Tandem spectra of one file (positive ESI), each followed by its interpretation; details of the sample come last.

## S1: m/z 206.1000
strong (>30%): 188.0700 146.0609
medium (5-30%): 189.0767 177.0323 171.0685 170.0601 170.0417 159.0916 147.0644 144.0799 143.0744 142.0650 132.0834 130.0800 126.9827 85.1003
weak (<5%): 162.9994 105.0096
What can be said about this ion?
No annotation. Retention time: 1.0 min.

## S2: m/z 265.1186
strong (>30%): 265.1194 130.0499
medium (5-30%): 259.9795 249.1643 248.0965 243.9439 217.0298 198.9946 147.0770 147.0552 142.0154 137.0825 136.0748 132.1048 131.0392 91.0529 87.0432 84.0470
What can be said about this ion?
Tentatively Phenylacetylglutamine, NC(=O)CCC(NC(=O)Cc1ccccc1)C(=O)O (C13H16N2O4, [M+H]+). Retention time: 1.7 min.
Fragment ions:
  265.1194 precursor
  147.0770 C5H11N2O3+ loss of C8H6O
  147.0552 C8H7N2O+ loss of C5H10O3
  136.0748 C8H10NO+ loss of C5H7NO3
  130.0499 C5H8NO3+ loss of C8H9NO
  87.0432 C4H7O2+ loss of C9H10N2O2
Candidates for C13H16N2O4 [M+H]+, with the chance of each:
  Phenylacetylglutamine, NC(=O)CCC(NC(=O)Cc1ccccc1)C(=O)O 0.56
  something else 0.44

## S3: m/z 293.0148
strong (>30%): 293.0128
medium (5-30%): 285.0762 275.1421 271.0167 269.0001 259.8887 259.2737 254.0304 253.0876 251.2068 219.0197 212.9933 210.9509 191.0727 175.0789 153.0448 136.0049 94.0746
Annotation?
Tentative composition C9H10N4NaO2S2+. A better scan would help confirm this. Retention time: 2.3 min.

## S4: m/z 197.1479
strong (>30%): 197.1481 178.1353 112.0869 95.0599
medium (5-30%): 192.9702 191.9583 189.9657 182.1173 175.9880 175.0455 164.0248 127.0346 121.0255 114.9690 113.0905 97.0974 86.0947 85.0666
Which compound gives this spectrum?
Unknown. Retention time: 0.8 min.

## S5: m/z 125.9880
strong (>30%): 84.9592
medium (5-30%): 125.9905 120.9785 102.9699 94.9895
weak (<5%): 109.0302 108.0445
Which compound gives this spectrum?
Reads as inorganic or metal-containing ion. Retention time: 2.0 min.

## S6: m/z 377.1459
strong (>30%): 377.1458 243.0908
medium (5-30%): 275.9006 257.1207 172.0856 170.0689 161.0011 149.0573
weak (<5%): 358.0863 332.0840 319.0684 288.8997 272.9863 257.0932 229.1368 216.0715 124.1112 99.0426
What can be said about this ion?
Tentative composition C17H21N4O6+. Retention time: 2.3 min.

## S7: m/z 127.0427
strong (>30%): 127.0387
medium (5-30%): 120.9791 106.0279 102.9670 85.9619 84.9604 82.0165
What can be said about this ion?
Reads as inorganic or metal-containing ion. A better scan would help confirm this. Retention time: 1.2 min.

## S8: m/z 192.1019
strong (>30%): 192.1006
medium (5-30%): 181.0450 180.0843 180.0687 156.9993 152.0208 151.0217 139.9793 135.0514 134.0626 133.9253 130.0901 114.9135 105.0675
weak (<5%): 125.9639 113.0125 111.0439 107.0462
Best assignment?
Ion formula C11H14NO2+; adduct and structure open. A better scan would help confirm this. Retention time: 2.0 min.

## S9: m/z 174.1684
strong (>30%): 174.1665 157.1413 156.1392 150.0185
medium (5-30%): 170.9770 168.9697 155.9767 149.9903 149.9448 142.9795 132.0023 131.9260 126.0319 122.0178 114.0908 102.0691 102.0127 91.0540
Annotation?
Precursor loses NH3 to 157.1413. Retention time: 0.8 min.

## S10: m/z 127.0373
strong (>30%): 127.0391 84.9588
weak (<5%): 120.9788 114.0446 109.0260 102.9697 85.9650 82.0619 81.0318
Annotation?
Reads as inorganic or metal-containing ion. A better scan would help confirm this. Retention time: 0.7 min.

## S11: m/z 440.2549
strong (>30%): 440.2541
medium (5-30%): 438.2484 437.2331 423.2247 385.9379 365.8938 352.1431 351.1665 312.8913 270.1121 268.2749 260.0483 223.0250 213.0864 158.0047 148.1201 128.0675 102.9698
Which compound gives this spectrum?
Ion formula C25H34N3O4+; adduct and structure open. A better scan would help confirm this. Retention time: 2.4 min.

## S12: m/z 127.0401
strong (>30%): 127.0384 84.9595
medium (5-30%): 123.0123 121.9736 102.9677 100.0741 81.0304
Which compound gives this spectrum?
Reads as inorganic or metal-containing ion. A better scan would help confirm this. Retention time: 1.7 min.

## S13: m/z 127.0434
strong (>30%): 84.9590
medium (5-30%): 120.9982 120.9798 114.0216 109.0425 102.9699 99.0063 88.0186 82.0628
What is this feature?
Reads as inorganic or metal-containing ion. A better scan would help confirm this. Retention time: 2.1 min.

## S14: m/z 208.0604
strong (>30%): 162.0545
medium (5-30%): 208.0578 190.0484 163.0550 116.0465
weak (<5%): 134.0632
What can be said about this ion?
Ion C10H10NO4+, likely [M+H]+ of C10H9NO4; structure open. A better scan would help confirm this. Retention time: 1.6 min.
Fragment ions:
  162.0545 C9H8NO2+ loss of CH2O2

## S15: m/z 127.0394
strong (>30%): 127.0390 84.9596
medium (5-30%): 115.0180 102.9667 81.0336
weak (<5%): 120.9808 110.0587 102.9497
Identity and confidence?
Tentative composition C6H7O3+. Retention time: 1.2 min.

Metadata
Species: Homo sapiens
Mass spectrometer: impact
Clinical group: healthy
Material: feces
Extract: ethanol-water (9:1)
Time: day 6
Method: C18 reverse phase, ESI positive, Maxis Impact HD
Study: Malawi Legume Study
MassIVE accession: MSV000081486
